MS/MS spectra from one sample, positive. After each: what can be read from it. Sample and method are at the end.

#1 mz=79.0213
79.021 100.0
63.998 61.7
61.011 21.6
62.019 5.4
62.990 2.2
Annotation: Best structure, with high confidence: Dimethyl sulfoxide, C[S+](C)[O-] (C2H6OS, [M+H]+). (p = 0.90). Retention 20.0 min.
Peak formulas, by exact mass: 79.021: precursor; 61.011: C2H5S+ (loss of H2O)
Structure candidates for C2H6OS [M+H]+, most likely first: Dimethyl sulfoxide, C[S+](C)[O-] (0.90); something else (0.10)

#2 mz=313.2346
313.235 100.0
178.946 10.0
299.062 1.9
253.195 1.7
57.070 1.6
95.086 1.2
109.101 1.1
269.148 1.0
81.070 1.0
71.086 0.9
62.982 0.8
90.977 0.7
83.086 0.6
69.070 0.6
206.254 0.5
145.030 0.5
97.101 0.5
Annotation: Ion formula probably C16H34NaO4+. This ion alone may not settle the call. Retention 20.0 min.

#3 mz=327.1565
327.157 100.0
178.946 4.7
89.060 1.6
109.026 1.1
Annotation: The ion is C18H24NaO4+. Retention 20.1 min.

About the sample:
Acquired on: Q Exactive HF
Preparation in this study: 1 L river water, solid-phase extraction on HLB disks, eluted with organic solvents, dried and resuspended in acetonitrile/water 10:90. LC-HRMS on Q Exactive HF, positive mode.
Material: river surface water
Setting: river, Luxembourg monitoring
Method: LC-HRMS Q Exactive HF, positive mode
Extract: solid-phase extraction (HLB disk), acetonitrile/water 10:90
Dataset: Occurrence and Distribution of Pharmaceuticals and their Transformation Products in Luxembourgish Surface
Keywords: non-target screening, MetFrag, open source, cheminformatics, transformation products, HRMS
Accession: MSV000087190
